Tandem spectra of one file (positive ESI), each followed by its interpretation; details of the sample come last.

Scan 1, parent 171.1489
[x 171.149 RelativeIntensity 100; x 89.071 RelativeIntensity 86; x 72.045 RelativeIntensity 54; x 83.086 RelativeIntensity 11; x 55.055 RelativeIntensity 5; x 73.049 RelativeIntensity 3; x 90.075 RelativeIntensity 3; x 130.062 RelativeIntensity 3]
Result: Ion C9H19N2O+, likely [M+H]+ of C9H18N2O; structure open. Confidence 0.90. Retention time: 349 s.
Chance of each structure for C9H18N2O [M+H]+: 3-Cyclohexyl-1,1-dimethylurea, CN(C)C(=O)NC1CCCCC1 (28%); not listed (72%)
Peak formulas, by exact mass: 171.149 C9H19N2O+ precursor; 89.071 C3H9N2O+ (C6H10 lost); 83.086 C6H11+ (C3H8N2O lost); 72.045 C3H6NO+ (C6H13N lost); 55.055 C4H7+

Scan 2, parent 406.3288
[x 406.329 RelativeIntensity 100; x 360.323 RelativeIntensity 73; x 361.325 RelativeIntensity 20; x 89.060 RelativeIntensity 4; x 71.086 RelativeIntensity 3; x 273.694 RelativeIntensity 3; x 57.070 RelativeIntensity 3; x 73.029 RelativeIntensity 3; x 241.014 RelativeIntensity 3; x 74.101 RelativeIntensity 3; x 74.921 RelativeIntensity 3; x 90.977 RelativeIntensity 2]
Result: Tentative composition C25H44NO3+. A better scan would help confirm this. Retention time: 354 s.

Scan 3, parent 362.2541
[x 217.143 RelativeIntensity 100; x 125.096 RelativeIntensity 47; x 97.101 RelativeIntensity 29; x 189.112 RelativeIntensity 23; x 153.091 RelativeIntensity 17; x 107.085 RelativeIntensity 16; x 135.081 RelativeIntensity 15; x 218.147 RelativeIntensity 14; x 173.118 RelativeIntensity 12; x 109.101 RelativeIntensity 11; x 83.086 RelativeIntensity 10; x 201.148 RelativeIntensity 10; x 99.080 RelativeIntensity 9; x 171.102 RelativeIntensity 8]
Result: Tentative composition C18H36NO6+. Confidence 0.57. Retention time: 311 s.
Peak formulas, by exact mass: 217.143 C11H21O4+; 201.148 C11H21O3+; 189.112 C9H17O4+; 173.118 C9H17O3+; 171.102 C9H15O3+; 153.091 C9H13O2+; 135.081 C9H11O+; 109.101 C8H13+; 107.085 C8H11+; 99.080 C6H11O+; 97.101 C7H13+; 83.086 C6H11+

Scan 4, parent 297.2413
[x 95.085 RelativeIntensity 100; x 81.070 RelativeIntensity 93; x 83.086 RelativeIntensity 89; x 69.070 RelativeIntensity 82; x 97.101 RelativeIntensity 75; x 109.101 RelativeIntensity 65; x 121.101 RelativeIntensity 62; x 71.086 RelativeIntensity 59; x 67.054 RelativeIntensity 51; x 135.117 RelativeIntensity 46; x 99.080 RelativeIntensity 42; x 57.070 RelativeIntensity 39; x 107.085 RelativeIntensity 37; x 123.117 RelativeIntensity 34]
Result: Composition C18H33O3+; not identified further. A better scan would help confirm this. Confidence 0.94. Retention time: 322 s.
Peak formulas, by exact mass: 135.117 C10H15+; 123.117 C9H15+; 121.101 C9H13+; 109.101 C8H13+; 107.085 C8H11+; 99.080 C6H11O+; 97.101 C7H13+; 95.085 C7H11+; 83.086 C6H11+; 81.070 C6H9+; 71.086 C5H11+; 69.070 C5H9+; 67.054 C5H7+; 57.070 C4H9+

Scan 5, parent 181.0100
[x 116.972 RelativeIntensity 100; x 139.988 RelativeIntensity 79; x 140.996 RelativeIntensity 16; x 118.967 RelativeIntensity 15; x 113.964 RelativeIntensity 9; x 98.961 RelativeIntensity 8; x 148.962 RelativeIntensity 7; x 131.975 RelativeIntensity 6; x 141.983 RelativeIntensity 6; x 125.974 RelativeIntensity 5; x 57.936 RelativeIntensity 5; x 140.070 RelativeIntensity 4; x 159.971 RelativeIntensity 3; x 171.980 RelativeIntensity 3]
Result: Likely inorganic or metal-containing ion. A better scan would help confirm this. Confidence 0.50. Retention time: 360 s.

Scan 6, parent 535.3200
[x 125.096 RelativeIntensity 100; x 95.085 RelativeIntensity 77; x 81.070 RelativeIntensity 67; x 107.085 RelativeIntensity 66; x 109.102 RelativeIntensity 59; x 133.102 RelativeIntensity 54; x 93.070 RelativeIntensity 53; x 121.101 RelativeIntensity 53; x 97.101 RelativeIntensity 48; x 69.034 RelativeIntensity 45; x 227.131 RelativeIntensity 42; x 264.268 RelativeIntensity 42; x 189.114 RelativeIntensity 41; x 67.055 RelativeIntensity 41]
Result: Fragments with one fitting formula: 133.102 C10H13+, 121.101 C9H13+, 107.085 C8H11+, 97.101 C7H13+, 95.085 C7H11+, 93.070 C7H9+, 81.070 C6H9+, 69.034 C4H5O+, 67.055 C5H7+. Ranked ion formulas (unconfirmed): C29H47N2O5S+ (score 0.17, explains 95%). Retention time: 292 s.

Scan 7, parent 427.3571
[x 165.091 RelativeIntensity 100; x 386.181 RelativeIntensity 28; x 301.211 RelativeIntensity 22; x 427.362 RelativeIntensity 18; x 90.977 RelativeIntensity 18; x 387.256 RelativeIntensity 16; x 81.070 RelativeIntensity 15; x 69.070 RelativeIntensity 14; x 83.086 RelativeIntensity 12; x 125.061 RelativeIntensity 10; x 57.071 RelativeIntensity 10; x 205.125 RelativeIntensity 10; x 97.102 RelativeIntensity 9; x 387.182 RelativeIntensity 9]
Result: Ion C29H47O2+, likely [M+H]+ of C29H46O2; structure open. Class: Prenol lipids. Confidence 0.85. Retention time: 350 s.
Chance of each structure for C29H46O2 [M+H]+: CC(C)=CCCC(C)=CCCC(C)CCCC1(C)CCc2c(C)c(O)c(C)c(C)c2O1 (30%); CC(C)=CCCC(C)CCCC(C)=CCCC1(C)CCc2c(C)c(O)c(C)c(C)c2O1 (in silico) (4%); C=CC(C(C)CCC=C(C)CCCC(C)C)C1(C)CCc2c(C)c(O)c(C)c(C)c2O1 (3%); not listed (63%)
Peak formulas, by exact mass: 427.362 C29H47O2+ precursor; 165.091 C10H13O2+; 97.102 C7H13+; 83.086 C6H11+; 81.070 C6H9+; 69.070 C5H9+; 57.071 C4H9+

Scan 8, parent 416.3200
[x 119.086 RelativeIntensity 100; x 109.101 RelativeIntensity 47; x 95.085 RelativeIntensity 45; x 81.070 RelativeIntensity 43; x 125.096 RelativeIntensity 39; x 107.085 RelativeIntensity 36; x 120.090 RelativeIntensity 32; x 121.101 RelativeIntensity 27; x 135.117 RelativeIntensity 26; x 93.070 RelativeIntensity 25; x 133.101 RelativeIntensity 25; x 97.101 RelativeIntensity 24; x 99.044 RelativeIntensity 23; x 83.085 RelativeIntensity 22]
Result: Fragments with one fitting formula: 135.117 C10H15+, 133.101 C10H13+, 121.101 C9H13+, 119.086 C9H11+, 109.101 C8H13+, 107.085 C8H11+, 97.101 C7H13+, 95.085 C7H11+, 93.070 C7H9+, 83.085 C6H11+, 81.070 C6H9+. Ranked ion formulas (unconfirmed): C23H46NO3S+ (score 0.25, explains 95%). Retention time: 292 s.

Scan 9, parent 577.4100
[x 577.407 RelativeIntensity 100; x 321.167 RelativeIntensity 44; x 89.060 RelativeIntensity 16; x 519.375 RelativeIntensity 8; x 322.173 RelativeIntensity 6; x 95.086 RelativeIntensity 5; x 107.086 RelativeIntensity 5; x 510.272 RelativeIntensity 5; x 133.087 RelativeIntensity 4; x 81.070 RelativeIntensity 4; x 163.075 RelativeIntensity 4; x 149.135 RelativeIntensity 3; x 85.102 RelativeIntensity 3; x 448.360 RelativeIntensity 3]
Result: Ion C32H58NaO7+, likely [M+Na]+ of C32H58O7; structure open. A better scan would help confirm this. Confidence 0.78. Retention time: 352 s.
Peak formulas, by exact mass: 577.407 C32H58NaO7+ precursor; 321.167 C16H26NaO5+; 163.075 C10H11O2+; 107.086 C8H11+; 95.086 C7H11+; 85.102 C6H13+; 81.070 C6H9+

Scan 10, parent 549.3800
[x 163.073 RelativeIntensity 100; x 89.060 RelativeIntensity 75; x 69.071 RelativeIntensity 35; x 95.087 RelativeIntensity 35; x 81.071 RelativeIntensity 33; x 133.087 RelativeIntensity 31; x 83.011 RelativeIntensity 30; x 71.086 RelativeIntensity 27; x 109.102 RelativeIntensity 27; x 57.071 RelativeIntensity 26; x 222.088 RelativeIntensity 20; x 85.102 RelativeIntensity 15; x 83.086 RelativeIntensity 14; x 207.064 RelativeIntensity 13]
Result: Fragments with one fitting formula: 109.102 C8H13+, 95.087 C7H11+, 89.060 C4H9O2+, 85.102 C6H13+, 83.086 C6H11+, 81.071 C6H9+, 71.086 C5H11+, 69.071 C5H9+, 57.071 C4H9+. Possible markers: 89.060 (polyethylene glycol unit). Retention time: 345 s.

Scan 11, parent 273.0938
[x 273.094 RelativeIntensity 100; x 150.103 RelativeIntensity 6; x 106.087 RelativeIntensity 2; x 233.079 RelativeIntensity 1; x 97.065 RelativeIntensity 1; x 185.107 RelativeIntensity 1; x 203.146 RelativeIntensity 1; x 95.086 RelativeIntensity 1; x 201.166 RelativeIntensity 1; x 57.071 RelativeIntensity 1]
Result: Tentative composition C10H18NaO7+. Another ion of the same compound would help confirm this. Retention time: 357 s.

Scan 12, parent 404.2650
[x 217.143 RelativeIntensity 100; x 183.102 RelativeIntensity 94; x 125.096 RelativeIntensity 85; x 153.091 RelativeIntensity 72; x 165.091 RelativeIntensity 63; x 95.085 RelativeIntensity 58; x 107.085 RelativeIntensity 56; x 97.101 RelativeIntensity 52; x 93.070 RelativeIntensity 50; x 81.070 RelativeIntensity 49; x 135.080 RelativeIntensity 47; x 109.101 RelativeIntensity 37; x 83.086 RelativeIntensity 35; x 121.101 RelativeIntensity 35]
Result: Tentative composition C20H38NO7+. Confidence 0.76. Retention time: 307 s.
Peak formulas, by exact mass: 217.143 C11H21O4+; 183.102 C10H15O3+; 165.091 C10H13O2+; 153.091 C9H13O2+; 135.080 C9H11O+; 121.101 C9H13+; 109.101 C8H13+; 107.085 C8H11+; 97.101 C7H13+; 95.085 C7H11+; 93.070 C7H9+; 83.086 C6H11+; 81.070 C6H9+

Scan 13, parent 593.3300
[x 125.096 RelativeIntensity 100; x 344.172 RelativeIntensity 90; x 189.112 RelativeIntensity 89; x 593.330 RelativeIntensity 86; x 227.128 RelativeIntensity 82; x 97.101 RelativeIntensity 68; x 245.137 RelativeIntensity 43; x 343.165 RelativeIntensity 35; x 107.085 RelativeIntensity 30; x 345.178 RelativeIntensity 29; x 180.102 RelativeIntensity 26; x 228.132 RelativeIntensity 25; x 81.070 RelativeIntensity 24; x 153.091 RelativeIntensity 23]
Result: Fragments with one fitting formula: 107.085 C8H11+, 97.101 C7H13+, 81.070 C6H9+. Retention time: 292 s.

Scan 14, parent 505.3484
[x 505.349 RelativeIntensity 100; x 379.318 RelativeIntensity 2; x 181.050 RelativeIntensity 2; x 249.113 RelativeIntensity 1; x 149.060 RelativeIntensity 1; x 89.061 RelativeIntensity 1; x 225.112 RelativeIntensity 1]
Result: Ion C28H50NaO6+, likely [M+Na]+ of C28H50O6; structure open. A better scan would help confirm this. Confidence 0.86. Retention time: 347 s.
Peak formulas, by exact mass: 505.349 C28H50NaO6+ precursor; 379.318 C22H44NaO3+; 249.113 C14H17O4+; 225.112 C12H17O4+; 181.050 C9H9O4+; 149.060 C9H9O2+

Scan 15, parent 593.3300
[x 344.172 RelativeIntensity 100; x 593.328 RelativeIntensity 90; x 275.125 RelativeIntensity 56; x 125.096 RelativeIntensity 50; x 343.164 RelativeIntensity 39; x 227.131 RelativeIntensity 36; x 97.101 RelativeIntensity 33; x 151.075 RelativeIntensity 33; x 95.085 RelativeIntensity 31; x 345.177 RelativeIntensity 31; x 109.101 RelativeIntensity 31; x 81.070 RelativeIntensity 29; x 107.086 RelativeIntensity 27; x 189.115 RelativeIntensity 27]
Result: Ion C30H50NaO10+, likely [M+Na]+ of C30H50O10; structure open. Another ion of the same compound would help confirm this. Confidence 0.79. Retention time: 302 s.
Peak formulas, by exact mass: 593.328 C30H50NaO10+ precursor; 275.125 C14H20NaO4+; 151.075 C9H11O2+; 109.101 C8H13+; 107.086 C8H11+; 97.101 C7H13+; 95.085 C7H11+; 81.070 C6H9+

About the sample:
Organism or sample type: Homo sapiens
Mass spectrometer: Q Exactive
Preparation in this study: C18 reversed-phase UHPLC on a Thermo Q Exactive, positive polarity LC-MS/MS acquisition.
Material: feces
Method: C18 RP-UHPLC, positive mode, Q Exactive
Project: ONR HumanStudy
Tags: Sleep
